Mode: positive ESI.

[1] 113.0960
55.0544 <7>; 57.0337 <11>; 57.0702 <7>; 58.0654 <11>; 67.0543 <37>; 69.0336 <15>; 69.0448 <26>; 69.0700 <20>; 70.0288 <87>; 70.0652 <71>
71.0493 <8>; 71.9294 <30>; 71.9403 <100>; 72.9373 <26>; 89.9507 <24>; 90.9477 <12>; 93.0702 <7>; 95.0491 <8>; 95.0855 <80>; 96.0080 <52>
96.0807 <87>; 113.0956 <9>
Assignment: Neutral losses: H2O to 95.0855, C2H6O to 67.0543, C4H8 to 57.0337. Fragments with one fitting formula: 95.0855 C7H11+, 71.0493 C4H7O+, 70.0652 C4H8N+, 69.0700 C5H9+, 69.0448 C3H5N2+, 69.0336 C4H5O+, 67.0543 C5H7+, 58.0654 C3H8N+, 57.0702 C4H9+, 57.0337 C3H5O+, 55.0544 C4H7+. Often a marker: 70.0652 (proline immonium); isomers are possible. Retention time: 11.0 min.

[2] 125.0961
55.0182 <16> "C3H3O+ (C5H10 lost)"; 55.0546 <52> "C4H7+ (C4H6O lost)"; 55.9348 <12>; 67.0545 <8> "C5H7+ (C3H6O lost)"; 69.0335 <11> "C4H5O+ (C4H8 lost)"; 69.0700 <18> "C5H9+ (C3H4O lost)"; 79.0539 <14> "C6H7+ (C2H6O lost)"; 81.0698 <31> "C6H9+ (C2H4O lost)"; 83.0491 <18> "C5H7O+ (C3H6 lost)"; 83.0853 <7> "C6H11+ (C2H2O lost)"
84.0116 <7>; 84.0443 <8>; 84.9598 <7>; 96.0686 <8>; 97.0284 <19>; 97.0760 <9>; 97.1012 <26> "C7H13+ (CO lost)"; 98.9842 <7>; 102.0219 <69>; 107.0855 <28> "C8H11+ (H2O lost)"
120.0326 <40>; 125.0963 <100> "C8H13O+ precursor"
Assignment: Composition C8H13O+; not identified further. Estimated probability 1.00. Retention time: 11.2 min.

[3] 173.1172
55.0545 <20> "C4H7+"; 67.0544 <4> "C5H7+"; 83.0492 <28> "C5H7O+ (C4H10O2 lost)"; 89.0233 <6> "C3H5O3+ (C6H12 lost)"; 101.0597 <42> "C5H9O2+ (C4H8O lost)"; 111.0441 <81> "C6H7O2+ (C3H10O lost)"; 114.0920 <5>; 122.0192 <24>; 125.9606 <5>; 127.0758 <8> "C7H11O2+ (C2H6O lost)"
129.0544 <48> "C6H9O3+ (C3H8 lost)"; 131.1180 <10>; 132.0040 <7>; 150.0140 <73>; 155.0702 <100>
Assignment: Composition C9H17O3+; not identified further. Estimated probability 0.94. Retention time: 11.0 min.

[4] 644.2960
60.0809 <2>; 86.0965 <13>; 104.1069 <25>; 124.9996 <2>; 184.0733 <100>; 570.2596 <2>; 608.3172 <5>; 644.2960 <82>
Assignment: Fragments with one fitting formula: 104.1069 C5H14NO+, 86.0965 C5H12N+. Often a marker: 104.1069 (choline); isomers are possible. Retention time: 11.3 min.

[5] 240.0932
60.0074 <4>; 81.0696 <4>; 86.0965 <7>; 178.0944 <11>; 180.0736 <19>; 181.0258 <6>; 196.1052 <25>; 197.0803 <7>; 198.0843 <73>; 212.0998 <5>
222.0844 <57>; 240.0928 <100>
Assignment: No annotation. Retention time: 11.1 min.

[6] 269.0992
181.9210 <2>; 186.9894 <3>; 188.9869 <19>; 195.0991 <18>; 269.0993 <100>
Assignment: Tentative composition C11H18NaO6+. This scan alone may not settle the call. Retention time: 11.3 min.

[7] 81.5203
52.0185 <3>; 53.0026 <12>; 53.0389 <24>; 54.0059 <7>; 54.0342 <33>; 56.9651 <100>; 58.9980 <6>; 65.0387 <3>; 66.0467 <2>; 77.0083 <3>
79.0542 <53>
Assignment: Not annotated. Retention time: 11.0 min.

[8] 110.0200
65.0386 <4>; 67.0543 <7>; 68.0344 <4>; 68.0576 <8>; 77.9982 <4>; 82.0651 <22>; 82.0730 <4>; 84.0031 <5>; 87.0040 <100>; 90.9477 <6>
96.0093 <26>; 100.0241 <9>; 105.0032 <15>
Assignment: Probably not a sample metabolite as such: magnesium adduct ion, MgC2H4N3O+. This scan alone may not settle the call. Estimated probability 0.90. Retention time: 11.4 min.

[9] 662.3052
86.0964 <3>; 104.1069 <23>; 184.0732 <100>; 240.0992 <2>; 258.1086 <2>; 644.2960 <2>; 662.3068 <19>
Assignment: Fragments with one fitting formula: 104.1069 C5H14NO+. Often a marker: 104.1069 (choline); isomers are possible. Tentative formulas, best first: C36H44N3O9+ (96% of fragment height). Retention time: 11.1 min.

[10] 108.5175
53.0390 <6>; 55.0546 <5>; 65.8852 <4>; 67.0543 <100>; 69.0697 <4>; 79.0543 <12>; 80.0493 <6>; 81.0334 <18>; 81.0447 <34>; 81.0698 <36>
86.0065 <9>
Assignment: No annotation. Retention time: 11.5 min.

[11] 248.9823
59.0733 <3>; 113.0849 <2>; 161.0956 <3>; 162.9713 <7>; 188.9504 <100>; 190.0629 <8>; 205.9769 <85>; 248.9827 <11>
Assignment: Neutral losses: HNCO to 205.9769. Tentative formulas, best first: C8H7Cl2N2O3+ (74% of fragment height); C6H7N2O5P2+ (74% of fragment height). Retention time: 11.1 min.

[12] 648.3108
86.0965 <13> "C5H12N+"; 104.1069 <47> "C5H14NO+"; 184.0732 <57>; 186.0793 <3>; 409.2181 <5> "C20H34NaO7+"; 465.2457 <69>; 589.2382 <100> "C25H43NaO12P+ (C3H9N lost)"; 630.3013 <7> "C28H50NNaO11P+ (H2O lost)"; 648.3102 <35> "C28H52NNaO12P+ precursor"
Assignment: C28H52NNaO12P+; most likely C28H52NO12P as [M+Na]+. No structure assigned. Estimated probability 0.83. Retention time: 11.1 min.

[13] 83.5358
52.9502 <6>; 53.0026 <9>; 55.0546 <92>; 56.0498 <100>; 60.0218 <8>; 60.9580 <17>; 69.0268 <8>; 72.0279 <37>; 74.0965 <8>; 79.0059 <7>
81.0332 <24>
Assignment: No annotation. Retention time: 11.2 min.

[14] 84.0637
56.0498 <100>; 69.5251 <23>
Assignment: C4H7N2+; most likely C4H6N2 as [M+H]+. No structure assigned. What was isolated is the M+1 isotope of that ion. Estimated probability 0.91. Retention time: 11.3 min.

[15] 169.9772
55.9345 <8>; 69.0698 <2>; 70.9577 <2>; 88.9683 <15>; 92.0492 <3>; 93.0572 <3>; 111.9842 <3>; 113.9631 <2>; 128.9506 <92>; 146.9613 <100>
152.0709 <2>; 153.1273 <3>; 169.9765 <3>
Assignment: Reads as inorganic or metal-containing ion. Estimated probability 0.80. Retention time: 11.5 min.

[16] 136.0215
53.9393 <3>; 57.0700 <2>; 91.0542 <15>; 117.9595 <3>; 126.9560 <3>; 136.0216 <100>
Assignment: Tentative composition C7H6NS+. Retention time: 11.4 min.

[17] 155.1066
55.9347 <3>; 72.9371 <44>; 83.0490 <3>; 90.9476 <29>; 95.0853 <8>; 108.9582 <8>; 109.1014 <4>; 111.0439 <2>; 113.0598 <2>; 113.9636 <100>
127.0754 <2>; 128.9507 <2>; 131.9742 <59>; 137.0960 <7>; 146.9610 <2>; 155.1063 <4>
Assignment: C9H15O2+; most likely C9H14O2 as [M+H]+. No structure assigned. Some main peaks are unassigned, so the spectrum may be mixed. Retention time: 11.0 min.

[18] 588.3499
86.0963 <7> "C5H12N+"; 104.1069 <94> "C5H14NO+"; 184.0733 <100> "C5H15NO4P+"; 258.1106 <2>; 295.2273 <2>; 545.2108 <4>; 570.3415 <13> "C26H53NO10P+ (H2O lost)"; 588.3503 <68> "C26H55NO11P+ precursor"
Assignment: Tentative composition C26H55NO11P+. This ion alone may not settle the call. Estimated probability 0.72. Retention time: 11.1 min.

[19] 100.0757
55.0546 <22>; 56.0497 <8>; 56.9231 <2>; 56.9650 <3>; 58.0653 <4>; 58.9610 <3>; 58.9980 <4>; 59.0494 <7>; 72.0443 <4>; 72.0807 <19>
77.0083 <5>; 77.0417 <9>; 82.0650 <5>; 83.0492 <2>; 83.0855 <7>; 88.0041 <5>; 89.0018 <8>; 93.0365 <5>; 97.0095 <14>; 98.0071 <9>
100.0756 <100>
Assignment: Composition C5H10NO+; not identified further. Retention time: 11.3 min.

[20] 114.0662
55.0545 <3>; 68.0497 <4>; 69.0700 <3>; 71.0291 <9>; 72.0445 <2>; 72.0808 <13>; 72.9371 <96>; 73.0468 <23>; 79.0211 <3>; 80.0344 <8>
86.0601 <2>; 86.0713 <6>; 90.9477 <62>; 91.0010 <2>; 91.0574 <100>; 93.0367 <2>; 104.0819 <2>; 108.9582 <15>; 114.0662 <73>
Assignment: Tentative composition C4H8N3O+. This spectrum alone may not be enough to confirm it. Some main peaks are unassigned, so the spectrum may be mixed. Retention time: 11.4 min.

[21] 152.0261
59.0733 <3>; 84.0502 <2>; 86.9711 <1>; 92.0495 <2>; 110.0600 <46>; 117.0572 <37> "C8H7N+•"; 124.0748 <1>; 125.0154 <10> "C7H6Cl+ (HCN lost)"; 129.0206 <2>; 152.0263 <100> "C8H7ClN+ precursor"
Assignment: Composition C8H7ClN+; not identified further. Estimated probability 0.91. Retention time: 11.3 min.
Structure candidates for C8H6ClN [M+H]+, most likely first: 6-chloro-1H-indole, Clc1ccc2cc[nH]c2c1 (0.06) | 5-chloro-1H-indole, Clc1ccc2[nH]ccc2c1 (0.05) | not listed (0.89)

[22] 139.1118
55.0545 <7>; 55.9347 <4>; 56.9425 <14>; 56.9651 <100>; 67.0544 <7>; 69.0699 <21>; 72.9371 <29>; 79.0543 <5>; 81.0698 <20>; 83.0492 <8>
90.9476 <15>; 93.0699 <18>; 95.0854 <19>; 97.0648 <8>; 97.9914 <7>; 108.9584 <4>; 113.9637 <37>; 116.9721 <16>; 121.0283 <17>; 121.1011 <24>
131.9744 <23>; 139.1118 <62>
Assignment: Composition C9H15O+; not identified further. Some main peaks are unassigned, so the spectrum may be mixed. Retention time: 11.2 min.

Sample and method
Organism: Homo sapiens
Method: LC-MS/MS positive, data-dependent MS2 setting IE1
Material: serum (reference material SRM 971)
Study: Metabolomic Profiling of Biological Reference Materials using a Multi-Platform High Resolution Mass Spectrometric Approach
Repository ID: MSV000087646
